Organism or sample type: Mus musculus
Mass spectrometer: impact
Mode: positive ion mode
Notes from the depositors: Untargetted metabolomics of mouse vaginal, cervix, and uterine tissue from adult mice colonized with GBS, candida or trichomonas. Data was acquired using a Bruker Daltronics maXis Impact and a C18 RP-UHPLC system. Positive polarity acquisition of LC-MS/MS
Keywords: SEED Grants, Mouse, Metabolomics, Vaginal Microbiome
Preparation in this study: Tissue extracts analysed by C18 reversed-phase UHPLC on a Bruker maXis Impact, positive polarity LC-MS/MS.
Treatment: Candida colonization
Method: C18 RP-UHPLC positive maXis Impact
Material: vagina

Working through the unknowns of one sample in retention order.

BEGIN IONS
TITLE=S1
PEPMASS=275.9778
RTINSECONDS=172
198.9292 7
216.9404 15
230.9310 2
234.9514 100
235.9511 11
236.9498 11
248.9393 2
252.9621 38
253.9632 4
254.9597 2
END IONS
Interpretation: Reads as inorganic or metal-containing ion. Confidence 0.80.

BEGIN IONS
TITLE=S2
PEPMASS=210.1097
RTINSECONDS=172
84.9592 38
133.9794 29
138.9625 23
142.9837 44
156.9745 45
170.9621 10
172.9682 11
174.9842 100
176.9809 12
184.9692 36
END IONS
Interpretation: Reads as inorganic or metal-containing ion. Confidence 0.80.

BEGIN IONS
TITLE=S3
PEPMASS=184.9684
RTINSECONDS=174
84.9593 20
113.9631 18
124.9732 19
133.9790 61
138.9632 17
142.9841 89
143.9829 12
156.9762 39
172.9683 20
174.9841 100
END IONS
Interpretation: Reads as inorganic or metal-containing ion. Confidence 0.80.

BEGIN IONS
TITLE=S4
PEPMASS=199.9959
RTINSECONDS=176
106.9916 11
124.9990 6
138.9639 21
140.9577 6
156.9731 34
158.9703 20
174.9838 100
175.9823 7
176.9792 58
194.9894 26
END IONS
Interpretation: Reads as inorganic or metal-containing ion. Confidence 0.80.

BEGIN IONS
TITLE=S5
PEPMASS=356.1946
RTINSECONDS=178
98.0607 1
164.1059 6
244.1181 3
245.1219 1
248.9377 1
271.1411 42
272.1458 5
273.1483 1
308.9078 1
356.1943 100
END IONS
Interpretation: C18H27N3NaO3+; most likely C18H27N3O3 as [M+Na]+. No structure assigned. This ion alone may not settle the call. Confidence 0.85.
Fragment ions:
  m/z 164.1059 C10H14NO+
  m/z 271.1411 C14H20N2NaO2+
  m/z 356.1943 C18H27N3NaO3+ precursor

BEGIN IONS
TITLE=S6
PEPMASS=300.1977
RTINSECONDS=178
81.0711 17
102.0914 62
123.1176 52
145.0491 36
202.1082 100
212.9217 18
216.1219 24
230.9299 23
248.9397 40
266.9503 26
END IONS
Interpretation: Probably not a sample metabolite as such: magnesium adduct ion, MgC12H31NO4Na+. Confidence 0.56.

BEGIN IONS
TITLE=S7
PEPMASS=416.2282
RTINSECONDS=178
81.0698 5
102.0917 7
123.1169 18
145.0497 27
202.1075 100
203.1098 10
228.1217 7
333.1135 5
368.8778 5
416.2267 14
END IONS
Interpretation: C20H34NO8+; most likely C20H33NO8 as [M+H]+. No structure assigned. Confidence 0.81.
Structure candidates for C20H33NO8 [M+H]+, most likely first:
  18% COC(=O)CCC(=O)OC1CC(C)(C)N(CCOC(=O)CCC(=O)O)C(C)(C)C1 (in silico)
  82% none of these
Fragment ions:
  m/z 81.0698 C6H9+
  m/z 102.0917 C5H12NO+
  m/z 123.1169 C9H15+
  m/z 145.0497 C6H9O4+
  m/z 202.1075 C9H16NO4+
  m/z 228.1217 C11H18NO4+
  m/z 416.2267 C20H34NO8+ precursor

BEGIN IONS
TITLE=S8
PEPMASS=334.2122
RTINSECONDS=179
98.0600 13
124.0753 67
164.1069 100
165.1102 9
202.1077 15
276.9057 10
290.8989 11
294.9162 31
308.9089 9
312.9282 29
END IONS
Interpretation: C18H28N3O3+; most likely C18H27N3O3 as [M+H]+. No structure assigned. A better scan would help confirm this. Confidence 0.85.
Fragment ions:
  m/z 98.0600 C5H8NO+
  m/z 124.0753 C7H10NO+
  m/z 164.1069 C10H14NO+

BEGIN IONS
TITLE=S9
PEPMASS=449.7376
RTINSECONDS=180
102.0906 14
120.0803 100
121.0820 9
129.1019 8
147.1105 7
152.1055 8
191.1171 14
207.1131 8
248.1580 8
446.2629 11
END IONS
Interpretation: Small ions: 120.0803 C8H10N+.

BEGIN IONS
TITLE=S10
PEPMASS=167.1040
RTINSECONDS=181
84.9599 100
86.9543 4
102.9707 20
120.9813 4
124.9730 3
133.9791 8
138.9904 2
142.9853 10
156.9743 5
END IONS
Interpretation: Reads as inorganic or metal-containing ion. Confidence 0.80.

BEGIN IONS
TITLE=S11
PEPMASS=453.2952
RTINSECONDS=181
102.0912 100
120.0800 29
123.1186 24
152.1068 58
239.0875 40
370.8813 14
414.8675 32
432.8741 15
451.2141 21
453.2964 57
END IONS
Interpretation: Tentative composition C24H41N2O6+.

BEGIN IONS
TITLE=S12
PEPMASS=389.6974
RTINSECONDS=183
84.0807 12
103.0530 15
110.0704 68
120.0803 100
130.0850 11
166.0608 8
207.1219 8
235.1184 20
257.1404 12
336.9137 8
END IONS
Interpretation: Small ions: 120.0803 C8H10N+, 110.0704 C5H8N3+, 84.0807 C5H10N+.

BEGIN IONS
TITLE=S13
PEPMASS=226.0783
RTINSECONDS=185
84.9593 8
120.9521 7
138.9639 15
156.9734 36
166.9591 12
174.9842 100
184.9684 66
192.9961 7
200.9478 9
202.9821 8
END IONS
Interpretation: Reads as inorganic or metal-containing ion. Confidence 0.80.

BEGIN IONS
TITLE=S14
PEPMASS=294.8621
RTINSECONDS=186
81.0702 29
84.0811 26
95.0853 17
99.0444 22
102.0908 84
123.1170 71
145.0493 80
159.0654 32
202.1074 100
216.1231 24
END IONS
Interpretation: Small ions: 84.0811 C5H10N+, 81.0702 C6H9+.

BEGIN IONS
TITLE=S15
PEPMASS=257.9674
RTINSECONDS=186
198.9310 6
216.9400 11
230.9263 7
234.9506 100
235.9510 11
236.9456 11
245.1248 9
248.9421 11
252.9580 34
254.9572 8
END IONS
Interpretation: Reads as inorganic or metal-containing ion. Confidence 0.80.

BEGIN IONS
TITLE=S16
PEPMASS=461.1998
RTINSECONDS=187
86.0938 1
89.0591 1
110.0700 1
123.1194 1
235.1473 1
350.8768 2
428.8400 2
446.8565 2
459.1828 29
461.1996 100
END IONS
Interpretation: Formula candidates: C26H29N4O2S+ (56% of fragment height).

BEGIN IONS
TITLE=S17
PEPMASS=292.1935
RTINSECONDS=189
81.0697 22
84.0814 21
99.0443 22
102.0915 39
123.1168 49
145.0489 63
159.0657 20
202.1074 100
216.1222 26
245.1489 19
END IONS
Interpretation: Small ions: 102.0915 C5H12NO+, 84.0814 C5H10N+, 81.0697 C6H9+.

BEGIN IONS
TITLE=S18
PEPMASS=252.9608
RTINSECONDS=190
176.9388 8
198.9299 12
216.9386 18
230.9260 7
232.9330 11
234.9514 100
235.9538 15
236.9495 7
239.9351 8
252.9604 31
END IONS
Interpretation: Reads as inorganic or metal-containing ion. Confidence 0.80.

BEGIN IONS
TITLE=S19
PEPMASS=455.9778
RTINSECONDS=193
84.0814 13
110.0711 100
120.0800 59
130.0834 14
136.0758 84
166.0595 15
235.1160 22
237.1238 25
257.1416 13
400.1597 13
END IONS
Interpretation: Small ions: 136.0758 C8H10NO+, 120.0800 C8H10N+, 84.0814 C5H10N+.

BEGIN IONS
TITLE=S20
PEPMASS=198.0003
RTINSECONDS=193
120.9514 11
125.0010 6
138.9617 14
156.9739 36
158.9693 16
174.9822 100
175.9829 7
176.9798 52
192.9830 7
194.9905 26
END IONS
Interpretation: Reads as inorganic or metal-containing ion. Confidence 0.80.

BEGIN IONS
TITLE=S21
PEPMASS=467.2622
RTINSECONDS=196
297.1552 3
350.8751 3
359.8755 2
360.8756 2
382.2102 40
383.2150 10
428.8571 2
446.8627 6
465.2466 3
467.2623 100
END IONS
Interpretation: C24H36N4NaO4+; most likely C24H36N4O4 as [M+Na]+. No structure assigned. A better scan would help confirm this. Confidence 0.75.
Structure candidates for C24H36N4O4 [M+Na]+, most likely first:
  10% CC(C)NC(=O)N1CCC(CC(=O)O)C(CCN2CC3CC(C2)c2cccc(=O)n2C3)C1
  4% CCCNC(=O)N(C)CC1Oc2ncc(C3=CCCC3)cc2C(=O)N(C(C)CO)CC1C
  86% none of these

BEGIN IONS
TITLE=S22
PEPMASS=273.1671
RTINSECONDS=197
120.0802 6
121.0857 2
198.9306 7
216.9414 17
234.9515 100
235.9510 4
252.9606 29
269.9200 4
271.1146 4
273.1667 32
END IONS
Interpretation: Reads as inorganic or metal-containing ion. Confidence 0.80.

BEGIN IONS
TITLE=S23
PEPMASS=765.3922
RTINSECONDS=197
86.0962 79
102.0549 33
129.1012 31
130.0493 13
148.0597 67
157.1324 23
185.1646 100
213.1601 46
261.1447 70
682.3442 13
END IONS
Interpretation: Small ions: 130.0493 C5H8NO3+, 102.0549 C4H8NO2+, 86.0962 C5H12N+.

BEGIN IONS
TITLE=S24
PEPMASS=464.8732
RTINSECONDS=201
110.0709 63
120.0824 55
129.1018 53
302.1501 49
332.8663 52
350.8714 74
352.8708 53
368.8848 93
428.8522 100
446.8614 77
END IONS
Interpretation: Reads as inorganic or metal-containing ion. Confidence 0.65.

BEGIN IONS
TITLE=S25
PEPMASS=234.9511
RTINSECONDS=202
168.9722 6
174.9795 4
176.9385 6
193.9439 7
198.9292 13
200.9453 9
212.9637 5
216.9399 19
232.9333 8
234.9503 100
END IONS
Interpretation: Reads as inorganic or metal-containing ion. Confidence 0.80.

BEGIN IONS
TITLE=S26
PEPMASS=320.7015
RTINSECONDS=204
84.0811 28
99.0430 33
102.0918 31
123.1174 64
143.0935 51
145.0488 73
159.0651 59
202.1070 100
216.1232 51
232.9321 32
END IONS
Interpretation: Small ions: 102.0918 C5H12NO+, 84.0811 C5H10N+.

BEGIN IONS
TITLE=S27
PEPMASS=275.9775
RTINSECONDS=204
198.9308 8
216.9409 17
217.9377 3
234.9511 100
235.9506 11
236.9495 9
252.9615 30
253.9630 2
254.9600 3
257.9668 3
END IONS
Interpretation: Reads as inorganic or metal-containing ion. Confidence 0.80.

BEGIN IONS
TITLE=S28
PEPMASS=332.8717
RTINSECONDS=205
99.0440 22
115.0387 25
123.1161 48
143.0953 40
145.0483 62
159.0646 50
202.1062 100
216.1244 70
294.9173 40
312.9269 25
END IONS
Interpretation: Small ions: 123.1161 C9H15+, 115.0387 C5H7O3+, 99.0440 C5H7O2+.

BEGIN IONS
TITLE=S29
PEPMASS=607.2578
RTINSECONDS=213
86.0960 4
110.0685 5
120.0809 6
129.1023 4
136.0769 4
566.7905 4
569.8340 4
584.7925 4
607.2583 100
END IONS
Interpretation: Tentative composition C30H38F3N4O4S+. A better scan would help confirm this. Confidence 0.56.
Structure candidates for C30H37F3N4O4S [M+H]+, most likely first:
  12% C=CS(=O)(=O)NCC1CCN(C(=O)c2ccc(C(CC3CCCNC3)C(=O)NCc3ccc(C(F)(F)F)cc3)cc2)C1
  88% none of these
Fragment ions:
  m/z 86.0960 C5H12N+
  m/z 129.1023 C6H13N2O+
  m/z 136.0769 C5H11FNO2+
  m/z 607.2583 C30H38F3N4O4S+ precursor

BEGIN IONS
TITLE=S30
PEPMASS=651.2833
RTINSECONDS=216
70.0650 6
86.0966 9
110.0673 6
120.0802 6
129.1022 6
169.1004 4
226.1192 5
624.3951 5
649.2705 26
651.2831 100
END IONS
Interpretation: Small ions: 169.1004 C13H13+, 129.1022 C6H13N2O+, 120.0802 C8H10N+, 86.0966 C5H12N+, 70.0650 C4H8N+.

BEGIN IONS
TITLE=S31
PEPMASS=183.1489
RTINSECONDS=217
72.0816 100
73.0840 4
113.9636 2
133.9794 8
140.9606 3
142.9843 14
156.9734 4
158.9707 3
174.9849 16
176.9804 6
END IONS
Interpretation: Tentative composition C10H19N2O+.

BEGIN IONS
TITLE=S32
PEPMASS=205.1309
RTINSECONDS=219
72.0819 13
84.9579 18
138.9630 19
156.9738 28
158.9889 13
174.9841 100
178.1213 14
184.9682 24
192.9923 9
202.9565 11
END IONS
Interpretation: Reads as inorganic or metal-containing ion. Confidence 0.80.

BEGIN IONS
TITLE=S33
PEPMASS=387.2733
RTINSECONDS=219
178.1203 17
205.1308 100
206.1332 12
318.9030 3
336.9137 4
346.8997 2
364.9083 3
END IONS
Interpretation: Tentative composition C20H36N4NaO2+. A better scan would help confirm this. Confidence 0.76.
Fragment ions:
  m/z 178.1203 C9H17NNaO+
  m/z 205.1308 C10H18N2NaO+

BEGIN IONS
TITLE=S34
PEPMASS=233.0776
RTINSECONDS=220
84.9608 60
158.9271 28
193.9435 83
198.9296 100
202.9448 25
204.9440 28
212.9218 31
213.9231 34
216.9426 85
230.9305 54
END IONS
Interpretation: Reads as inorganic or metal-containing ion. Confidence 0.80.
